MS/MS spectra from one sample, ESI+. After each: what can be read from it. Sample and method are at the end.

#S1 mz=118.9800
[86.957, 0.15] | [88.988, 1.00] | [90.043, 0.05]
Likely inorganic or metal-containing ion. It comes off at 11.4 min.

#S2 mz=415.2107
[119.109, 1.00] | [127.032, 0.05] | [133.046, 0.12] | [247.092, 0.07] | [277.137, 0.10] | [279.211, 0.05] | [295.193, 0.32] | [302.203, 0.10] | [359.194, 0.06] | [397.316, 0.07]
Best ion formula, uncertain: C24H31O6+. A better scan would help confirm this. Some main peaks are unassigned, so the spectrum may be mixed. It comes off at 11.5 min.

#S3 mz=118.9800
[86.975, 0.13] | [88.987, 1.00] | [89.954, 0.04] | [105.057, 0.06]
Likely inorganic or metal-containing ion. A better scan would help confirm this. It comes off at 11.5 min.

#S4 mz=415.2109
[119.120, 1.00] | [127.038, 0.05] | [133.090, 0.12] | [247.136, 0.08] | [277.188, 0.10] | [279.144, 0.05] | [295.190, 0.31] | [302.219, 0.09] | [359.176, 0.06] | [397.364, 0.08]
Best ion formula, uncertain: C24H31O6+. A better scan would help confirm this. Some main peaks are unassigned, so the spectrum may be mixed. It comes off at 11.5 min.

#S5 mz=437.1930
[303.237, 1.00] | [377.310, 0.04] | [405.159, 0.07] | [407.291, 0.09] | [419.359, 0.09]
Best ion formula, uncertain: C24H30NaO6+. Another ion of the same compound would help confirm this. Some main peaks are unassigned, so the spectrum may be mixed. It comes off at 11.5 min.

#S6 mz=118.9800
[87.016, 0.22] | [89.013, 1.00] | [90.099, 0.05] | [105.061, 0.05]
Likely inorganic or metal-containing ion. A better scan would help confirm this. It comes off at 11.5 min.

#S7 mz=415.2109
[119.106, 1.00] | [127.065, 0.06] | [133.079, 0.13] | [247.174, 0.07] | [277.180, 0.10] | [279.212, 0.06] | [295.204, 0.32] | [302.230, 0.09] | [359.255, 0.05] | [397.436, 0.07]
Best ion formula, uncertain: C24H31O6+. A better scan would help confirm this. It comes off at 11.5 min.
Peak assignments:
  295.204 C21H27O+
  279.212 C21H27+
  277.180 C17H25O3+
  119.106 C6H15O2+

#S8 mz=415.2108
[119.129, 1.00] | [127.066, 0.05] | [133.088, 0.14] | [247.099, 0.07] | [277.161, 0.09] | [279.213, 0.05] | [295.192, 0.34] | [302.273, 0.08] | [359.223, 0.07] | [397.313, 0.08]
Best ion formula, uncertain: C24H31O6+. A better scan would help confirm this. Some main peaks are unassigned, so the spectrum may be mixed. It comes off at 11.5 min.

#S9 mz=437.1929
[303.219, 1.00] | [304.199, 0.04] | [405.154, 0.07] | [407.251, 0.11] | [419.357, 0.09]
Best ion formula, uncertain: C24H30NaO6+. Another ion of the same compound would help confirm this. Some main peaks are unassigned, so the spectrum may be mixed. It comes off at 11.5 min.

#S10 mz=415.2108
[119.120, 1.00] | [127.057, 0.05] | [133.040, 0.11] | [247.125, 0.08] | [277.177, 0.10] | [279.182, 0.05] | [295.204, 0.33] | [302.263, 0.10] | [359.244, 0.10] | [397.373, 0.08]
Best ion formula, uncertain: C24H31O6+. A better scan would help confirm this. Some main peaks are unassigned, so the spectrum may be mixed. It comes off at 11.5 min.

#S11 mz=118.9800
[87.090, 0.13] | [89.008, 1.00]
Likely inorganic or metal-containing ion. A better scan would help confirm this. It comes off at 11.5 min.

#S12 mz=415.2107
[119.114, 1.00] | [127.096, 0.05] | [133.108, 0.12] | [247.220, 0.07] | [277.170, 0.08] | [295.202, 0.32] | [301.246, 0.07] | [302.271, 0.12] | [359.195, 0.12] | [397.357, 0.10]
Best ion formula, uncertain: C24H31O6+. A better scan would help confirm this. Some main peaks are unassigned, so the spectrum may be mixed. It comes off at 11.5 min.

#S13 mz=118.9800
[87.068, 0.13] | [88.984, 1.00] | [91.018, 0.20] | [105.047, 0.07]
Likely inorganic or metal-containing ion. A better scan would help confirm this. It comes off at 11.6 min.

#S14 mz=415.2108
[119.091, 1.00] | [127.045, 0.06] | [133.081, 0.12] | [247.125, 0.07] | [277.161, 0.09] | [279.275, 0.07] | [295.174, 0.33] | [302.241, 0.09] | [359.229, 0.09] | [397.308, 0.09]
Best ion formula, uncertain: C24H31O6+. A better scan would help confirm this. It comes off at 11.6 min.

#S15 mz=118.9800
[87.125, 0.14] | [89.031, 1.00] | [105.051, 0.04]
Likely inorganic or metal-containing ion. A better scan would help confirm this. It comes off at 11.6 min.

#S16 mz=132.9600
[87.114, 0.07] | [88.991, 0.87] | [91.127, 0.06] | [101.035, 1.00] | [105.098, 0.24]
Likely inorganic or metal-containing ion. A better scan would help confirm this. It comes off at 11.6 min.

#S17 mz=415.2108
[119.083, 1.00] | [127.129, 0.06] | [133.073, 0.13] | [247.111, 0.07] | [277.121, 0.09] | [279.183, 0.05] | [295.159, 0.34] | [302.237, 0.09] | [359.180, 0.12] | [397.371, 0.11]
Best ion formula, uncertain: C24H31O6+. A better scan would help confirm this. Some main peaks are unassigned, so the spectrum may be mixed. It comes off at 11.6 min.

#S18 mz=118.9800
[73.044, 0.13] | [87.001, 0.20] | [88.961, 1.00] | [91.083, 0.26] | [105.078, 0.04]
Likely inorganic or metal-containing ion. A better scan would help confirm this. It comes off at 11.6 min.

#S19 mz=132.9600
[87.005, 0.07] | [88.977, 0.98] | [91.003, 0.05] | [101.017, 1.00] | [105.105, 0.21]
Likely inorganic or metal-containing ion. A better scan would help confirm this. It comes off at 11.6 min.

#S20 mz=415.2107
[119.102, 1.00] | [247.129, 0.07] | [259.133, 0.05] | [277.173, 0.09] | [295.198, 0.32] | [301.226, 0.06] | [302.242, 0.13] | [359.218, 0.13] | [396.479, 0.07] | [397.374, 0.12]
Best ion formula, uncertain: C24H31O6+. A better scan would help confirm this. Some main peaks are unassigned, so the spectrum may be mixed. It comes off at 11.6 min.

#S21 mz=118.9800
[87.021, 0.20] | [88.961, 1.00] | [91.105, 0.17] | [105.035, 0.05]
Likely inorganic or metal-containing ion. A better scan would help confirm this. It comes off at 11.6 min.

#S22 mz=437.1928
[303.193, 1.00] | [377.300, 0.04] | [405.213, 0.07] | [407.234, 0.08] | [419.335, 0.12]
Best ion formula, uncertain: C24H30NaO6+. Another ion of the same compound would help confirm this. It comes off at 11.6 min.

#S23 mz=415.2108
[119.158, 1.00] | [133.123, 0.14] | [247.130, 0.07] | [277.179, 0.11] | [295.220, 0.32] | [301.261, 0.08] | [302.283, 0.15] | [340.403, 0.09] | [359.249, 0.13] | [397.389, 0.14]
Best ion formula, uncertain: C24H31O6+. A better scan would help confirm this. Some main peaks are unassigned, so the spectrum may be mixed. It comes off at 11.6 min.

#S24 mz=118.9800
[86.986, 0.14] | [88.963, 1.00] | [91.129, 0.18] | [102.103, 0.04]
Likely inorganic or metal-containing ion. A better scan would help confirm this. It comes off at 11.6 min.

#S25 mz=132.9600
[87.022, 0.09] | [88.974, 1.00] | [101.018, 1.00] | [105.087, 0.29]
Likely inorganic or metal-containing ion. A better scan would help confirm this. It comes off at 11.6 min.

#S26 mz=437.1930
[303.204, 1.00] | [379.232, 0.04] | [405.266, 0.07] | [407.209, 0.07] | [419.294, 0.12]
Best ion formula, uncertain: C24H30NaO6+. Another ion of the same compound would help confirm this. Some main peaks are unassigned, so the spectrum may be mixed. It comes off at 11.6 min.

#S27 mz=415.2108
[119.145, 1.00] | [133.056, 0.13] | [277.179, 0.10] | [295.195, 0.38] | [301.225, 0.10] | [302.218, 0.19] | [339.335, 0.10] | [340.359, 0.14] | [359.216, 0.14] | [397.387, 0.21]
Best ion formula, uncertain: C24H31O6+. A better scan would help confirm this. Some main peaks are unassigned, so the spectrum may be mixed. It comes off at 11.6 min.

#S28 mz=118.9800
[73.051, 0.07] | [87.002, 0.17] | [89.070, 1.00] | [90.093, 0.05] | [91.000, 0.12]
Likely inorganic or metal-containing ion. A better scan would help confirm this. It comes off at 11.6 min.

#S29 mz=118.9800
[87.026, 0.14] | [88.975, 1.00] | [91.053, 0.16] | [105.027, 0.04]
Likely inorganic or metal-containing ion. A better scan would help confirm this. It comes off at 11.6 min.

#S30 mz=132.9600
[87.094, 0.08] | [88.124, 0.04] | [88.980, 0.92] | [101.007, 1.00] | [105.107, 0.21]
Likely inorganic or metal-containing ion. A better scan would help confirm this. It comes off at 11.6 min.

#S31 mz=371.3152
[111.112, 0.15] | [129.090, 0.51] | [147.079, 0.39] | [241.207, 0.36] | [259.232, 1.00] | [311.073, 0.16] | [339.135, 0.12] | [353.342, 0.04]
Best ion formula, uncertain: C22H43O4+. A better scan would help confirm this. Some main peaks are unassigned, so the spectrum may be mixed. It comes off at 11.6 min.

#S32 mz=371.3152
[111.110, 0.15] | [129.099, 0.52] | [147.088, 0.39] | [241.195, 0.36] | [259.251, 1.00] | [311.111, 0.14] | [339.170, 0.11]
Best ion formula, uncertain: C22H43O4+. A better scan would help confirm this. Some main peaks are unassigned, so the spectrum may be mixed. It comes off at 11.7 min.

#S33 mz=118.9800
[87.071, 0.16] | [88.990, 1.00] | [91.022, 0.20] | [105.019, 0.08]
Likely inorganic or metal-containing ion. A better scan would help confirm this. It comes off at 11.7 min.

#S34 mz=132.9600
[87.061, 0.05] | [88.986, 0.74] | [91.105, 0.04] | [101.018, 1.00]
Likely inorganic or metal-containing ion. A better scan would help confirm this. It comes off at 11.7 min.

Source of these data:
Species: Homo sapiens
Acquired on: LTQ Orbitrap Velos (Thermo Scientific)
Preparation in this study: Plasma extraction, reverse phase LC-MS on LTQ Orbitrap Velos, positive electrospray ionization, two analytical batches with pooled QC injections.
Sample: material: maternal plasma
Project: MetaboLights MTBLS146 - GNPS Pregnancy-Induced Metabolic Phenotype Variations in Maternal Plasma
